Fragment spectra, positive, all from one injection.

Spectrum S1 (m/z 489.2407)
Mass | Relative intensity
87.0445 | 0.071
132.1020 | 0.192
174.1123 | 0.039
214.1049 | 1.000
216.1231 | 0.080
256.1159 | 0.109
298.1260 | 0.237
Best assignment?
Tentatively 2-[2-acetyloxyethyl(2-hydroxyethyl)amino]ethyl acetate, CC(=O)OCCN(CCO)CCOC(C)=O (C10H19NO5, [2M+Na]+). Another ion of the same compound would help confirm this. Elutes at 49 s.
Fragment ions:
298.1260: C12H21NNaO6+
256.1159: C10H19NNaO5+
216.1231: C10H18NO4+
214.1049: C8H17NNaO4+
132.1020: C6H14NO2+
87.0445: C4H7O2+

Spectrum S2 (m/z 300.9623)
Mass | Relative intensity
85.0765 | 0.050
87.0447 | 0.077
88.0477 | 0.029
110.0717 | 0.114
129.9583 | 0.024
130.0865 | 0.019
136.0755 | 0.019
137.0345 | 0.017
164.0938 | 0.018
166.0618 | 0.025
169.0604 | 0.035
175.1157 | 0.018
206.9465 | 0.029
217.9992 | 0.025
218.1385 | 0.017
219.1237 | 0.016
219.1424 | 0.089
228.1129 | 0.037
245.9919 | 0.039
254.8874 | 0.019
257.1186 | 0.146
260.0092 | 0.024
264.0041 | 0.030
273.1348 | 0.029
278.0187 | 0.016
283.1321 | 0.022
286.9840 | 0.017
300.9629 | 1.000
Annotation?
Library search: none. No formula scored well. Fragments with one fitting formula: 87.0447 C4H7O2+, 85.0765 C4H9N2+. Elutes at 49 s.

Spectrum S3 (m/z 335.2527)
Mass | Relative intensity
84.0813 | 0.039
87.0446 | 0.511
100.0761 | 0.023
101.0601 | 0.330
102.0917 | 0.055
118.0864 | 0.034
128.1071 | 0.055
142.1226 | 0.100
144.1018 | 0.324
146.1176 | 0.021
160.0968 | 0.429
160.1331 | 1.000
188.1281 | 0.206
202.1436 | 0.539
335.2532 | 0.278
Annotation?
C16H35N2O5+; most likely C16H34N2O5 as [M+H]+. No structure assigned. Elutes at 50 s.
Candidates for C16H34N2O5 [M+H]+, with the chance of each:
CC(=O)OC(C)CN(CCN(CC(C)O)CC(C)O)CC(C)O (in silico): 0.15
not listed: 0.85
Fragment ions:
335.2532: C16H35N2O5+ precursor
202.1436: C10H20NO3+
188.1281: C9H18NO3+
160.1331: C8H18NO2+
160.0968: C7H14NO3+
144.1018: C7H14NO2+
142.1226: C8H16NO+
128.1071: C7H14NO+
102.0917: C5H12NO+
101.0601: C5H9O2+
87.0446: C4H7O2+

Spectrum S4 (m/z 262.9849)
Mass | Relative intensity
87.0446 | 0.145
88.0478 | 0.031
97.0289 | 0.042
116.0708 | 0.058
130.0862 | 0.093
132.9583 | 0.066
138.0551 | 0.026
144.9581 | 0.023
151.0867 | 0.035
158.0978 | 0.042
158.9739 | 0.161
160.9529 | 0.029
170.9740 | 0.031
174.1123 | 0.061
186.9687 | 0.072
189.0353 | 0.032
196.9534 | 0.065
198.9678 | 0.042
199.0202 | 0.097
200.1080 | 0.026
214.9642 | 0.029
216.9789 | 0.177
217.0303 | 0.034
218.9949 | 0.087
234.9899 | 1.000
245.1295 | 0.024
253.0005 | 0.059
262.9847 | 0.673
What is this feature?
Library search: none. No formula scored well. Precursor loses CO to 234.9899, CH2O2 to 216.9789. Elutes at 51 s.

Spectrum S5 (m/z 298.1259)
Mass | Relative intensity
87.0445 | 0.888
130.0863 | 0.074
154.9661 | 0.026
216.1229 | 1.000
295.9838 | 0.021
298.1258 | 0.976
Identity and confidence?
Tentatively 2-[bis(2-acetyloxyethyl)amino]ethyl acetate, CC(=O)OCCN(CCOC(C)=O)CCOC(C)=O (C12H21NO6, [M+Na]+). Class: Carboxylic acids and derivatives. Elutes at 51 s.
Candidates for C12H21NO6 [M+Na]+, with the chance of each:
2-[bis(2-acetyloxyethyl)amino]ethyl acetate, CC(=O)OCCN(CCOC(C)=O)CCOC(C)=O: 0.68
not listed: 0.32
Fragment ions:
298.1258: C12H21NNaO6+ precursor
216.1229: C10H18NO4+ loss of C2H3NaO2
130.0863: C6H12NO2+
87.0445: C4H7O2+

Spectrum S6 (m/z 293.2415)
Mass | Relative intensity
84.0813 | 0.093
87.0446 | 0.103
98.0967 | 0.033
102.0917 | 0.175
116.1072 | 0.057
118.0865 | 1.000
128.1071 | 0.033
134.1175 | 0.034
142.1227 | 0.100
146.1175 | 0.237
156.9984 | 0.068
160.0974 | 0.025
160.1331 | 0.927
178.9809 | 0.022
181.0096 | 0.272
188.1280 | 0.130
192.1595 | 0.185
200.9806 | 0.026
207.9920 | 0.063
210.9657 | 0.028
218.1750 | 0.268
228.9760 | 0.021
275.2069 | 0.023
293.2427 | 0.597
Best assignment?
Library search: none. No formula scored well. Fragments with one fitting formula: 160.1331 C8H18NO2+, 146.1175 C7H16NO2+, 87.0446 C4H7O2+, 84.0813 C5H10N+. Elutes at 51 s.

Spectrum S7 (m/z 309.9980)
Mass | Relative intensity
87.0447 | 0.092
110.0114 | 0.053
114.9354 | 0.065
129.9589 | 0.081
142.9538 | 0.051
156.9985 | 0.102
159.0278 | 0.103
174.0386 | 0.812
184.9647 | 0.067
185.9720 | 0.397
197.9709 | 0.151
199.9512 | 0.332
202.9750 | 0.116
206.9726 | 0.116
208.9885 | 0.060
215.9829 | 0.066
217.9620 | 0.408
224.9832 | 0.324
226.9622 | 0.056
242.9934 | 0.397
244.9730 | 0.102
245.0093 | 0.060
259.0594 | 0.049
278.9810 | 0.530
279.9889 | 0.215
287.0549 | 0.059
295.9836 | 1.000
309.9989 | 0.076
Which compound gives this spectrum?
Reads as inorganic or metal-containing ion. Elutes at 52 s.

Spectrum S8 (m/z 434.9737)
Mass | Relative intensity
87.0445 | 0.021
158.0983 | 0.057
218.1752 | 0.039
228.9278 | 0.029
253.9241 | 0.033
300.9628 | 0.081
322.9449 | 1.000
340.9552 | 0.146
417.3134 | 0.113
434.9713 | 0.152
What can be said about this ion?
Reads as inorganic or metal-containing ion. Elutes at 52 s.

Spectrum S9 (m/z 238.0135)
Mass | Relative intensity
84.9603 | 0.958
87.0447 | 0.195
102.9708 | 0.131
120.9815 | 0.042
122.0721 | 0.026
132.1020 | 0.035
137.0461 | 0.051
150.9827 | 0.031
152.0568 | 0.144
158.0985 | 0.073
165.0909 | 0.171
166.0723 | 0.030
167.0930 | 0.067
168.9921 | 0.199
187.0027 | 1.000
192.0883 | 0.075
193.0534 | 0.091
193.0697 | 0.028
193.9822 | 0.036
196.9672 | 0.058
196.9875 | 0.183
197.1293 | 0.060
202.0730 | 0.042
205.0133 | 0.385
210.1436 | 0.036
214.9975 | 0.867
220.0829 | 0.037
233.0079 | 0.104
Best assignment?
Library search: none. No formula scored well. Fragments with one fitting formula: 137.0461 C5H5N4O+, 87.0447 C4H7O2+. Elutes at 53 s.

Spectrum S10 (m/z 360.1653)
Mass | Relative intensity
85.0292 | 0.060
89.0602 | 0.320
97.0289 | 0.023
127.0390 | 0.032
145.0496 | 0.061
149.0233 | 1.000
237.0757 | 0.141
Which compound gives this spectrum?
[M+NH4]+ of C16H22O8; a weak lead is bis[2-(2-hydroxyethoxy)ethyl] benzene-1,2-dicarboxylate, O=C(OCCOCCO)c1ccccc1C(=O)OCCOCCO or something close to it. Class: Benzene and substituted derivatives. Elutes at 54 s.
Candidates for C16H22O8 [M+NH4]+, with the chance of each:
bis[2-(2-hydroxyethoxy)ethyl] benzene-1,2-dicarboxylate, O=C(OCCOCCO)c1ccccc1C(=O)OCCOCCO: 0.27
not listed: 0.73
Fragment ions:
149.0233: C8H5O3+
145.0496: C6H9O4+
89.0602: C4H9O2+
85.0292: C4H5O2+

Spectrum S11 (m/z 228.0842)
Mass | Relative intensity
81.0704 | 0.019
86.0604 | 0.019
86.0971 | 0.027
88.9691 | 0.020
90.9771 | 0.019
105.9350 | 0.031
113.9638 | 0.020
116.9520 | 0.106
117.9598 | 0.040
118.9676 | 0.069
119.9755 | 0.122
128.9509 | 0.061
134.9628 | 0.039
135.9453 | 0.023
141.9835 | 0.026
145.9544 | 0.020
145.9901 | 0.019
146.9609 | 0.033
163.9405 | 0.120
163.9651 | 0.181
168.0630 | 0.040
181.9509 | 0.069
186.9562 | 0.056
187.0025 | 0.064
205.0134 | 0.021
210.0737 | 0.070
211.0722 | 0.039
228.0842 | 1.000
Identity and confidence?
Composition C8H15NNaO5+; not identified further. Another ion of the same compound would help confirm this. Elutes at 54 s.

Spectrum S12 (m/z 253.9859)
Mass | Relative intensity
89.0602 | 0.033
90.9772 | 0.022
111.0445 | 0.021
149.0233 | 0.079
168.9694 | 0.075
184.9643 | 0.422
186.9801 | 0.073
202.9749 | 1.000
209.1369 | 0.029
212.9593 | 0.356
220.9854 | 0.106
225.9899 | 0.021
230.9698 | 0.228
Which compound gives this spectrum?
Reads as inorganic or metal-containing ion. Elutes at 55 s.

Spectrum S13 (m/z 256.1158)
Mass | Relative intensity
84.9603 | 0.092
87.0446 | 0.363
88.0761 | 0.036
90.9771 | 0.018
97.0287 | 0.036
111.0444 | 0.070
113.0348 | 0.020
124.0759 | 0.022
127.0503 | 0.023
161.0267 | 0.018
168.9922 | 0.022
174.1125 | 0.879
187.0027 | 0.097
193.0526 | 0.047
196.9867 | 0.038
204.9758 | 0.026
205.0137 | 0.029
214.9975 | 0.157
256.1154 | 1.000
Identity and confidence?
Tentatively 2-[2-acetyloxyethyl(2-hydroxyethyl)amino]ethyl acetate, CC(=O)OCCN(CCO)CCOC(C)=O (C10H19NO5, [M+Na]+). Class: Carboxylic acids and derivatives. Another ion of the same compound would help confirm this. Elutes at 56 s.
Fragment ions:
256.1154: C10H19NNaO5+ precursor
174.1125: C8H16NO3+ loss of C2H3NaO2
111.0444: C6H7O2+
97.0287: C5H5O2+
88.0761: C4H10NO+
87.0446: C4H7O2+

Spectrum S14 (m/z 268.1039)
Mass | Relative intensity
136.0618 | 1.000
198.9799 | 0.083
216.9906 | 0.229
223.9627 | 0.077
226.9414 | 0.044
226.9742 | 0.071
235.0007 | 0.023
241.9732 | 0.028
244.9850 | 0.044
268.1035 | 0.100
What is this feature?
[M+H]+ of C10H13N5O4; a weak lead is Adenosine, Nc1ncnc2c1ncn2C1OC(CO)C(O)C1O or something close to it. Class: Purine nucleosides. This scan alone may not settle the call. Elutes at 57 s.
Candidates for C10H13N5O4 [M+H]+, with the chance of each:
Adenosine, Nc1ncnc2c1ncn2C1OC(CO)C(O)C1O: 0.24
2-(hydroxymethyl)-5-(2-imino-1H-purin-9-yl)oxolane-3,4-diol, N=c1nc2c(c[nH]1)ncn2C1OC(CO)C(O)C1O: 0.03
2-(6-aminopurin-9-yl)oxane-3,4,5-triol, Nc1ncnc2c1ncn2C1OCC(O)C(O)C1O: 0.03
not listed: 0.70
Fragment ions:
268.1035: C10H14N5O4+ precursor
136.0618: C5H6N5+

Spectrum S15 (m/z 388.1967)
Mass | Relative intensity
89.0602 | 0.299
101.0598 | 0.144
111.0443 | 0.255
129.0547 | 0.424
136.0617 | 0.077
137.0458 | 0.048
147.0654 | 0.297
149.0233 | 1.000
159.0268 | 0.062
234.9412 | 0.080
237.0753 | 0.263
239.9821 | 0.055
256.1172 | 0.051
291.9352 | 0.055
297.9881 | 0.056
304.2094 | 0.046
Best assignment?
C18H30NO8+; most likely C18H26O8 as [M+NH4]+. No structure assigned. This scan alone may not settle the call. Elutes at 58 s.
Fragment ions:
149.0233: C8H5O3+
147.0654: C6H11O4+
129.0547: C6H9O3+
111.0443: C6H7O2+
101.0598: C5H9O2+
89.0602: C4H9O2+

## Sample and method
The study covers: Streptomyces, Micromonospora, Actinomadura, Verrucosispora
Acquired on: Q Exactive
Study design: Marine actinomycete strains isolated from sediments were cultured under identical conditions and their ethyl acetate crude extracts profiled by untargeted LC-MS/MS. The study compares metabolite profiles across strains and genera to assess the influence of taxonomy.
This injection: strain: PTE-005; extract: ethyl acetate; material: bacterial culture crude extract; method: Q Exactive, C18, positive mode; time: 7 days; medium: medium A1
Project: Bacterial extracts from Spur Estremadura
